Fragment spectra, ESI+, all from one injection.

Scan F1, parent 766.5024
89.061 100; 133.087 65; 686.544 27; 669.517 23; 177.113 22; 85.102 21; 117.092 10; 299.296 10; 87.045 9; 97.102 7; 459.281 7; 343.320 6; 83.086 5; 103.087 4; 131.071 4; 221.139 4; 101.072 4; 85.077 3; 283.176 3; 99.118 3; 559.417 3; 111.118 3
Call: Mass differences fit SO3 to 686.544. Fragments with one fitting formula: 133.087 C6H13O3+, 97.102 C7H13+, 89.061 C4H9O2+, 87.045 C4H7O2+, 85.102 C6H13+, 83.086 C6H11+. Possible markers: 133.087 (polyethylene glycol unit), 89.061 (polyethylene glycol unit). RT 579 s.

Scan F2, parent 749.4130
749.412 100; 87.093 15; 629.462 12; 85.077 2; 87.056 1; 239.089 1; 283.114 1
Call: Fragments with one fitting formula: 87.093 C4H11N2+, 85.077 C4H9N2+. RT 579 s.

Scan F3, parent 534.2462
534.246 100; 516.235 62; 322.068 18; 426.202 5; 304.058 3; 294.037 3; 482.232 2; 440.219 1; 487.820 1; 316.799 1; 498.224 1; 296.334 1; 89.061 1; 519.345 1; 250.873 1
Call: Mass differences fit H2O to 516.235. Formula candidates: C26H36N3O9+ 0.64. Top candidate: [M+H]+ of C26H35N3O9. If C26H36N3O9+: fragment formulas: 516.235 C26H34N3O8+, 322.068 C13H12N3O7+, 304.058 C13H10N3O6+, 294.037 C11H8N3O7+. RT 579 s.

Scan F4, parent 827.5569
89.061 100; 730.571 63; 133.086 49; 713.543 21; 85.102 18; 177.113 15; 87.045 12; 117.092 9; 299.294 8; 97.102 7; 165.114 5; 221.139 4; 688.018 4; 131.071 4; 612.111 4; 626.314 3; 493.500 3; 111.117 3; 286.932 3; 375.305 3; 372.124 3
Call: Fragments with one fitting formula: 133.086 C6H13O3+, 117.092 C6H13O2+, 97.102 C7H13+, 89.061 C4H9O2+, 87.045 C4H7O2+, 85.102 C6H13+. Possible markers: 133.086 (polyethylene glycol unit), 89.061 (polyethylene glycol unit). RT 584 s.

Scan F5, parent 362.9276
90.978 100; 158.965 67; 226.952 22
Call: Reads as inorganic or metal-containing ion. RT 593 s.

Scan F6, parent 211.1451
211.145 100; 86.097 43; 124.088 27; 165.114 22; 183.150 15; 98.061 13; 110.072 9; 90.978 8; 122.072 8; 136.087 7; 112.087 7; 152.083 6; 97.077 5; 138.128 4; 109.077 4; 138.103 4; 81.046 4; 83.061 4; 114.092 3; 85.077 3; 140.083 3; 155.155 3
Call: Ion formula C11H19N2O2+; adduct and structure open. RT 590 s.

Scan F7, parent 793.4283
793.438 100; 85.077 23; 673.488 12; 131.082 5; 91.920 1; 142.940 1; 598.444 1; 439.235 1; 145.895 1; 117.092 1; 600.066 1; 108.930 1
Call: Fragments with one fitting formula: 131.082 C5H11N2O2+, 85.077 C4H9N2+. RT 581 s.

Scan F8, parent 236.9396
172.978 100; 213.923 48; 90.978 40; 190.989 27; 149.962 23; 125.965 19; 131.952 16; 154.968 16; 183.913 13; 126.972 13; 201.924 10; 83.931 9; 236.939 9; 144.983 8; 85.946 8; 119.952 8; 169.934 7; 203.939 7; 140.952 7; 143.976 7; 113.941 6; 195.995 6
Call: Reads as inorganic or metal-containing ion. RT 605 s.

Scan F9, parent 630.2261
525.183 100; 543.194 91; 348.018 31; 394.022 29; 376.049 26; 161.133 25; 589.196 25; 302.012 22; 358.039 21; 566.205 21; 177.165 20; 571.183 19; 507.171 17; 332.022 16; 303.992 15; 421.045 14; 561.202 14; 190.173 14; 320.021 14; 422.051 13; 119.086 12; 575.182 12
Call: Fragments with one fitting formula: 161.133 C12H17+, 119.086 C9H11+. RT 596 s.

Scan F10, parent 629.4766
629.478 100 precursor; 317.210 25 C18H30NaO3+; 373.236 13 C21H34NaO4+; 313.275 2 C19H37O3+; 81.071 2 C6H9+; 85.102 1 C6H13+; 117.092 1; 123.117 1; 175.134 1; 95.086 1; 99.081 1; 84.903 1; 143.857 1; 87.045 1; 298.051 1
Call: Ion formula probably C37H66NaO6+. RT 580 s.

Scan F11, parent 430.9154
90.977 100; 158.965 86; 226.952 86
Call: Reads as salt cluster ion (C6H6O12Na7+). RT 593 s.

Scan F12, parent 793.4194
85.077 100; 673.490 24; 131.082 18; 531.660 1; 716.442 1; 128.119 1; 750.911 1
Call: Fragments with one fitting formula: 131.082 C5H11N2O2+, 85.077 C4H9N2+. RT 580 s.

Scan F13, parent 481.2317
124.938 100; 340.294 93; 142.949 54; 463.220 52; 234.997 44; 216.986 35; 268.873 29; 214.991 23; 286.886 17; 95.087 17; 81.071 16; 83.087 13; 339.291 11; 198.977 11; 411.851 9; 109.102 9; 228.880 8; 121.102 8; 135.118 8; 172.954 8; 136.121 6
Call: Fragments with one fitting formula: 135.118 C10H15+, 121.102 C9H13+, 109.102 C8H13+, 95.087 C7H11+, 83.087 C6H11+. RT 594 s.

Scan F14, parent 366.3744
366.374 100 precursor; 97.102 60 C7H13+; 83.086 50 C6H11+; 331.337 39 C24H43+; 95.086 38 C7H11+; 349.348 38 C24H45O+; 81.071 33 C6H9+; 135.117 32 C10H15+; 111.118 29 C8H15+; 109.102 28 C8H13+; 149.133 24 C11H17+; 121.102 23 C9H13+; 114.092 23 C6H12NO+; 85.102 18 C6H13+; 93.071 17 C7H9+; 100.077 16 C5H10NO+; 107.086 16 C8H11+; 123.117 15 C9H15+; 111.081 14 C7H11O+; 128.108 14 C7H14NO+; 97.066 13 C6H9O+; 125.097 11 C8H13O+
Call: C24H48NO+; most likely C24H47NO as [M+H]+. No structure assigned. RT 582 s.

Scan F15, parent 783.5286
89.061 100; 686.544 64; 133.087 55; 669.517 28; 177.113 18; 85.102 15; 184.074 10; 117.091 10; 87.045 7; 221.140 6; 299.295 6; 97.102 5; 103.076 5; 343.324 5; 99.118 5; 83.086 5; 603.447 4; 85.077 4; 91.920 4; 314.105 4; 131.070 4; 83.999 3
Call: Fragments with one fitting formula: 133.087 C6H13O3+, 117.091 C6H13O2+, 103.076 C5H11O2+, 99.118 C7H15+, 97.102 C7H13+, 89.061 C4H9O2+, 87.045 C4H7O2+, 85.102 C6H13+. Possible markers: 133.087 (polyethylene glycol unit), 89.061 (polyethylene glycol unit). RT 584 s.

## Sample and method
Organism: Epicoccum nigrum
MS platform: Q Exactive
Preparation in this study: Crude extracts of 1 L cultures grown for 1 week; analysed on a Q Exactive mass spectrometer.
Sample: strain: cf0051; material: crude extract of culture; time: 1 week; setting: dark
Study: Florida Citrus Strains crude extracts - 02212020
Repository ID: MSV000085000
